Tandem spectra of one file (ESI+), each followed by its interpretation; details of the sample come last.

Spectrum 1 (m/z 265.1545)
big peaks (25-100%): [120.081 [C8H10N+ loss of C6H11NO3]]
mid-size peaks (5-25%): [229.286 / 188.036 / 177.055 [C10H9O3+ loss of C4H12N2] / 170.090 / 166.085 [C9H12NO2+ loss of C5H9NO] / 149.110 / 143.085 [C11H11+ loss of C3H10N2O3] / 137.135 / 134.990 / 121.083 / 120.045 [C7H6NO+ loss of C7H15NO2] / 117.036 / 103.053 [C8H7+ loss of C6H14N2O3]]
Interpretation: Likely formula C14H20N2O3 ([M+H]+, ion C14H21N2O3+). Likely class: Carboxylic acids and derivatives. Confidence 0.81. Elutes at 129 s.

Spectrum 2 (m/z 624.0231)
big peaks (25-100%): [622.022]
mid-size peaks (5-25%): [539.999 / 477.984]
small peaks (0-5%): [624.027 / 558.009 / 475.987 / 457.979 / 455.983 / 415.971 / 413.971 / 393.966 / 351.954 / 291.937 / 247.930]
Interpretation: Likely inorganic or metal-containing ion. This scan alone may not settle the call. Confidence 0.66. Elutes at 350 s.

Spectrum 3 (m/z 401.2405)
big peaks (25-100%): [187.144 [C9H19N2O2+] / 187.107 [C8H15N2O3+]]
mid-size peaks (5-25%): [325.031 / 301.122 / 295.972 / 269.937 / 224.121 / 207.005 / 202.095 / 188.895 / 188.149 / 188.114 / 115.960 / 101.072]
Interpretation: Ion formula probably C18H33N4O6+. This scan alone may not settle the call. Confidence 0.83. Elutes at 86 s.

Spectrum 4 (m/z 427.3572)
big peaks (25-100%): [165.090 [C10H13O2+]]
mid-size peaks (5-25%): [385.175 / 371.191 / 351.165 / 339.221 / 337.146 / 321.210 / 311.291 [C20H39O2+ loss of C9H8] / 205.126 / 166.096 / 159.119 / 148.066 / 131.973 / 119.085 [C9H11+]]
Interpretation: Ion formula probably C29H47O2+. Confidence 0.79. Elutes at 477 s.

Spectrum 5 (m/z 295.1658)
big peaks (25-100%): [136.076 [C8H10NO+ loss of C7H13NO3] / 119.049 [C8H7O+ loss of C7H16N2O3]]
mid-size peaks (5-25%): [244.886 / 220.918 / 215.053 / 196.090 / 165.060 / 149.025 / 140.995 / 137.079 / 136.099 / 105.127 / 92.060 / 91.053 [C7H7+]]
Interpretation: Likely formula C15H22N2O4 ([M+H]+, ion C15H23N2O4+). Likely class: Carboxylic acids and derivatives. Confidence 0.88. Elutes at 93 s.
Possible structures for C15H22N2O4 [M+H]+ (probability): CCCC(C)NC(=O)NC(Cc1ccc(O)cc1)C(=O)O (0.15); 3-(4-hydroxyphenyl)-2-(pentylcarbamoylamino)propanoic acid, CCCCCNC(=O)NC(Cc1ccc(O)cc1)C(=O)O (0.05); CCCCC(NC(=O)C(N)Cc1ccc(O)cc1)C(=O)O (0.04); CC(C)CCNC(=O)NC(Cc1ccc(O)cc1)C(=O)O (0.04); none of these (0.72)

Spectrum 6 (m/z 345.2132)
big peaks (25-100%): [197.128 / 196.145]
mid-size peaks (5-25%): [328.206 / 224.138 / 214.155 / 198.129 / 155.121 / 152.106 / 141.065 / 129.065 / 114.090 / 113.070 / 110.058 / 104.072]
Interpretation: Candidate ion formulas, none certain: C15H29N4O5+, score 0.17. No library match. Elutes at 121 s.

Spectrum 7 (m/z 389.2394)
big peaks (25-100%): [196.060 [C9H10NO4+ loss of C8H23N3O2] / 178.050 [C9H8NO3+] / 136.039 [C7H6NO2+]]
mid-size peaks (5-25%): [197.064 / 187.108 [C8H15N2O3+] / 179.053 / 169.098 / 157.131 / 152.071 [C8H10NO2+] / 132.102 [C6H14NO2+] / 131.081 [C5H11N2O2+]]
small peaks (0-5%): [234.012 / 203.136 / 159.076 [C6H11N2O3+]]
Interpretation: Likely formula C17H32N4O6 ([M+H]+, ion C17H33N4O6+). This scan alone may not settle the call. Confidence 0.80. Elutes at 124 s.

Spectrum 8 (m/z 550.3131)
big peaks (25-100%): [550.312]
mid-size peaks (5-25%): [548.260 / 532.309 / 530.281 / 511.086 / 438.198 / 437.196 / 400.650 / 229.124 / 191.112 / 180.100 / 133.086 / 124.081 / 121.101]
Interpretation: Ion formula probably C31H45NNaO6+. This ion alone may not settle the call. Elutes at 288 s.

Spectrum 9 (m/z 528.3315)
big peaks (25-100%): [493.312 / 492.309 [C31H42NO4+ loss of 2 H2O] / 339.268 [C24H35O+ loss of C7H11NO5] / 321.256 [C24H33+] / 236.092 [C12H14NO4+] / 215.179 [C16H23+] / 201.164 [C15H21+] / 177.128 [C12H17O+] / 175.147 [C13H19+] / 161.133 [C12H17+] / 159.117 [C12H15+] / 149.132 [C11H17+] / 147.116 [C11H15+] / 135.117 [C10H15+]]
Interpretation: Tentatively CC(CCC(=O)Nc1ccc(O)c(C(=O)O)c1)C1CCC2C3C(O)CC4CC(O)CCC4(C)C3CCC12C or a related isomer (C31H45NO6, [M+H]+). Likely class: Steroids and steroid derivatives. Confidence 0.51. Elutes at 278 s.
Possible structures for C31H45NO6 [M+H]+ (probability): CC(CCC(=O)Nc1ccc(O)c(C(=O)O)c1)C1CCC2C3C(O)CC4CC(O)CCC4(C)C3CCC12C (0.38); none of these (0.62)

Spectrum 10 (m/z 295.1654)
big peaks (25-100%): [136.076 [C8H10NO+ loss of C7H13NO3]]
mid-size peaks (5-25%): [237.165 / 224.109 / 216.891 / 199.133 [C11H19O3+ loss of C4H4N2O] / 179.071 [C10H11O3+ loss of C5H12N2O] / 163.155 / 149.019 / 137.079 / 137.058 / 120.056 / 119.074 / 119.049 [C8H7O+ loss of C7H16N2O3] / 116.067]
Interpretation: Likely formula C15H22N2O4 ([M+H]+, ion C15H23N2O4+). Likely class: Carboxylic acids and derivatives. Confidence 0.80. Elutes at 100 s.

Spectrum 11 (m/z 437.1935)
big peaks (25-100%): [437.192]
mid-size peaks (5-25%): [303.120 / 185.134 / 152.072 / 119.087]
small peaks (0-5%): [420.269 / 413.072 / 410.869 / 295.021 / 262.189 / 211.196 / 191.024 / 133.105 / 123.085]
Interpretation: The ion is C24H30NaO6+. This ion alone may not settle the call. Elutes at 367 s.

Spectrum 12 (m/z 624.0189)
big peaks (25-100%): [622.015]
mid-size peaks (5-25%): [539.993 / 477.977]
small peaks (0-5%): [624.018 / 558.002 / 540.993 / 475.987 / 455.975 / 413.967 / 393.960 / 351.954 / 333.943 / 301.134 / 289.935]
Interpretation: Likely inorganic or metal-containing ion. Confidence 0.80. Elutes at 517 s.

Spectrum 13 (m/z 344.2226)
big peaks (25-100%): [344.221 [C21H30NO3+ precursor] / 163.075 [C10H11O2+ loss of C11H19NO] / 135.044 [C8H7O2+]]
mid-size peaks (5-25%): [222.182 / 164.082 / 162.060 / 154.123 [C9H16NO+ loss of C12H14O2] / 147.122 / 136.047 / 113.076 / 112.074 [C6H10NO+] / 105.035 / 98.097 [C6H12N+] / 51.060]
Interpretation: Likely formula C21H29NO3 ([M+H]+, ion C21H30NO3+). Confidence 0.73. Elutes at 424 s.
Possible structures for C21H29NO3 [M+H]+ (probability): Piperolein B, O=C(CCCCCCC=Cc1ccc2c(c1)OCO2)N1CCCCC1 (0.10); O=C(CCCCCCCC=Cc1ccc2c(c1)OCO2)N1CCCC1 (0.05); none of these (0.85)

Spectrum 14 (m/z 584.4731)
big peaks (25-100%): [371.225 [C16H35O9+] / 177.112 [C8H17O4+] / 133.086 [C6H13O3+]]
mid-size peaks (5-25%): [372.230 / 351.286 / 327.203 [C14H31O8+] / 301.141 / 222.155 / 196.082 [C6H14NO6+] / 183.084 / 179.127 [C8H19O4+] / 175.094 / 153.096 / 77.003]
Interpretation: Tentatively CCCCCCCCCCCCCCOCCOCCOCCOCCOCCOCCOCCOCCO or a related isomer (C30H62O9, [M+NH4]+). Confidence 0.69. Elutes at 539 s.
Possible structures for C30H62O9 [M+NH4]+ (probability): CCCCCCCCCCCCCCOCCOCCOCCOCCOCCOCCOCCOCCO (0.69); none of these (0.31)

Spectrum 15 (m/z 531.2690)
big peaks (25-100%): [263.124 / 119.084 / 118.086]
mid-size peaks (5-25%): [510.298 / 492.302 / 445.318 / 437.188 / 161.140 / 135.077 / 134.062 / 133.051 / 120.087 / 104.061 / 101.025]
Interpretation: Low-mass fragments fit 161.140 C6H17N4O+, 118.086 C5H12NO2+. No formula scored well. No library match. Elutes at 319 s.

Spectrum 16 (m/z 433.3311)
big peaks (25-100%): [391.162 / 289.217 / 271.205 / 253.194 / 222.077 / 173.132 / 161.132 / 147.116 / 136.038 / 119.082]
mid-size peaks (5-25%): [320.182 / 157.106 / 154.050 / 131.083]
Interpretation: Likely formula C27H44O4 ([M+H]+, ion C27H45O4+). Much of the strong signal is not assigned to this ion. Elutes at 427 s.

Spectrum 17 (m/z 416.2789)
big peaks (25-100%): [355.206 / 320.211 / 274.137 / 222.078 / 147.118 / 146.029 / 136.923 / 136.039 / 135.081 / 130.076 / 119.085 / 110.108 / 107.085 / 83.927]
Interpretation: Ion formula probably C25H38NO4+. Elutes at 425 s.

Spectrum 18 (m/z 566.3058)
big peaks (25-100%): [566.305 [C31H45NNaO7+ precursor]]
mid-size peaks (5-25%): [548.295 [C31H43NNaO6+ loss of H2O]]
small peaks (0-5%): [564.266 / 549.296 / 531.285 / 530.281 / 502.250 / 491.297 / 490.290 / 337.253 [C24H33O+] / 262.122 [C18H16NO+] / 236.094 / 183.119 / 133.087]
Interpretation: Likely formula C31H45NO7 ([M+Na]+, ion C31H45NNaO7+). Likely class: Steroids and steroid derivatives. This ion alone may not settle the call. Confidence 0.90. Elutes at 273 s.

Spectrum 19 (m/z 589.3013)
big peaks (25-100%): [464.216 [C26H30N3O5+ loss of C7H11NO] / 299.139 [C17H19N2O3+] / 180.102 [C10H14NO2+]]
mid-size peaks (5-25%): [463.140 / 449.190 [C25H27N3O5+•] / 366.131 [C21H20NO5+] / 365.133 [C20H19N3O4+•] / 316.303 / 304.172 / 303.172 [C22H23O+] / 301.146 / 300.137 [C21H18NO+] / 297.119 [C12H17N4O5+] / 259.149]
Interpretation: Ion formula probably C33H41N4O6+. Likely class: Tetrapyrroles and derivatives. Confidence 0.53. Elutes at 405 s.
Possible structures for C33H40N4O6 [M+H]+ (probability): C=CC1=C(C)C(Cc2[nH]c(Cc3[nH]c(CC4=C(CC)C(C)C(=O)N4)c(C)c3CCC(=O)O)c(CCC(=O)O)c2C)=NC1=O (0.15); C=CC1=C(C)C(Cc2[nH]c(Cc3[nH]c(CC4=NC(=O)C(C)C4CC)c(C)c3CCC(=O)O)c(CCC(=O)O)c2C)=NC1=O (0.07); C=CC1=C(C)C(Cc2[nH]c(Cc3[nH]c(C=C4NC(=O)C(C)C4CC)c(C)c3CCC(=O)O)c(CCC(=O)O)c2C)=NC1=O (0.05); none of these (0.73)

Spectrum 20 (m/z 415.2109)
big peaks (25-100%): [133.065 [C9H9O+] / 119.085 [C9H11+]]
mid-size peaks (5-25%): [331.214 / 135.120 / 135.082 / 134.070 / 107.084 [C8H11+]]
small peaks (0-5%): [377.215 / 313.206 / 293.132 / 277.226 / 236.069 / 144.093 / 117.068]
Interpretation: Likely formula C24H30O6 ([M+H]+, ion C24H31O6+). Confidence 0.78. Elutes at 368 s.
Possible structures (probability): CCc1ccc(C2OC3COC(c4ccc(CC)cc4)OC3C(C(O)CO)O2)cc1 as [M+H]+ (0.10); COCC(Cc1ccc(OC)c(OC)c1)C(COC)Cc1cc(OC)c2c(c1)OCO2 as [M+H-H2O]+ (0.04); none of these (0.86)

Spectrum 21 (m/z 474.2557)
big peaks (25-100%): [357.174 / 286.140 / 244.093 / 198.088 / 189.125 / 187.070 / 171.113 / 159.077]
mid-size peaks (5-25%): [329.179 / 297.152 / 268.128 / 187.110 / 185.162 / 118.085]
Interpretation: Low-mass fragments fit 118.085 C5H12NO2+. No formula scored well. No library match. Elutes at 131 s.

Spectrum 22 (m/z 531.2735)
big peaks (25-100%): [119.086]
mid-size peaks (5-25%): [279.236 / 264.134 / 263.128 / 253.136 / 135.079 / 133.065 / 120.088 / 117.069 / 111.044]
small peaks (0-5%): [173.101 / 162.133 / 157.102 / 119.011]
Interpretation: Low-mass fragments fit 119.086 C9H11+, 117.069 C9H9+. No formula scored well. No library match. Elutes at 594 s.

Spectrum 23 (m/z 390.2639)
big peaks (25-100%): [390.259 [C23H36NO4+ precursor] / 372.250 [C23H34NO3+ loss of H2O] / 232.097 [C13H14NO3+ loss of C10H22O] / 218.077 / 204.064 [C11H10NO3+ loss of C12H26O] / 180.032 / 154.050 [C7H8NO3+] / 152.034 [C7H6NO3+] / 136.039 [C7H6NO2+]]
mid-size peaks (5-25%): [264.119 / 236.091 [C12H14NO4+ loss of C11H22] / 149.130 / 134.023 [C7H4NO2+] / 108.046]
Interpretation: Ion formula probably C23H36NO4+. Confidence 0.84. Elutes at 540 s.

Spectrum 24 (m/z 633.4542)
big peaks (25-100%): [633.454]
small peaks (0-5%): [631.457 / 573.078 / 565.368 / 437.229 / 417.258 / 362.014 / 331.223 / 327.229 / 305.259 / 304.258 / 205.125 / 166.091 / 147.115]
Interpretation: Ion formula probably C32H66NaO10+. This ion alone may not settle the call. Elutes at 535 s.

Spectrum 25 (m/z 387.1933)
big peaks (25-100%): [331.130 [C15H24O6P+ loss of C4H8] / 175.015 [C6H8O4P+]]
mid-size peaks (5-25%): [332.133 / 275.068 [C11H16O6P+ loss of C8H16] / 231.078 [C10H16O4P+ loss of C9H16O2] / 227.046 [C10H12O4P+ loss of C9H20O2] / 176.018]
small peaks (0-5%): [276.069 / 232.080 / 193.026 / 187.019 / 147.116 / 129.070 / 101.058]
Interpretation: Ion formula probably C19H32O6P+. Confidence 0.66. Elutes at 295 s.
Possible structures for C19H31O6P [M+H]+ (probability): CC(C)(C)c1ccc(OP2(=O)OCC(CO)(CO)CO2)c(C(C)(C)C)c1 (in silico) (0.18); none of these (0.82)

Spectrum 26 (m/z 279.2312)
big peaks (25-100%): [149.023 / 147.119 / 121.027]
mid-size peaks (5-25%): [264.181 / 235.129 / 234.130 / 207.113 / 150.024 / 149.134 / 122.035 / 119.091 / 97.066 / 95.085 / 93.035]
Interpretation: Ion formula probably C18H31O2+. Much of the strong signal is not assigned to this ion. Elutes at 587 s.

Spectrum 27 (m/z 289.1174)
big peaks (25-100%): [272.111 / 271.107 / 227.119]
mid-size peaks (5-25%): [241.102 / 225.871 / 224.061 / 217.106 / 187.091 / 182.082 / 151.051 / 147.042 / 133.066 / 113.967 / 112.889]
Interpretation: Likely formula C15H16N2O4 ([M+H]+, ion C15H17N2O4+). Elutes at 93 s.

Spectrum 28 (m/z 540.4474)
big peaks (25-100%): [327.202 [C14H31O8+] / 177.113 / 133.086]
mid-size peaks (5-25%): [328.204 / 297.042 / 283.175 [C12H27O7+] / 239.149 [C10H23O6+] / 178.118 / 151.104 / 134.092 / 133.108 / 131.074 / 123.118 / 119.087]
Interpretation: Ion formula probably C28H62NO8+. Confidence 0.58. Elutes at 541 s.

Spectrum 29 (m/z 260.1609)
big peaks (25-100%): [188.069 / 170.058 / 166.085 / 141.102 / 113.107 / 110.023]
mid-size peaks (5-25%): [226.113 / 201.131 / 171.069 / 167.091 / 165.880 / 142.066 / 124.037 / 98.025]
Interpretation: Low-mass fragments fit 113.107 C6H13N2+, 110.023 C5H4NO2+, 98.025 C4H4NO2+. No formula scored well. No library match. Elutes at 109 s.

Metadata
Organism or sample type: Homo sapiens
Acquired on: maXis
Preparation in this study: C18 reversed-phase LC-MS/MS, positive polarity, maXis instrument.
Clinical group: inflammatory bowel disease
Method: C18 LC-MS/MS, positive mode, maXis
Material: stool
Title: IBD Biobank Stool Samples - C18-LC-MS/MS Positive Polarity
Keywords: Human, IBD, Stool
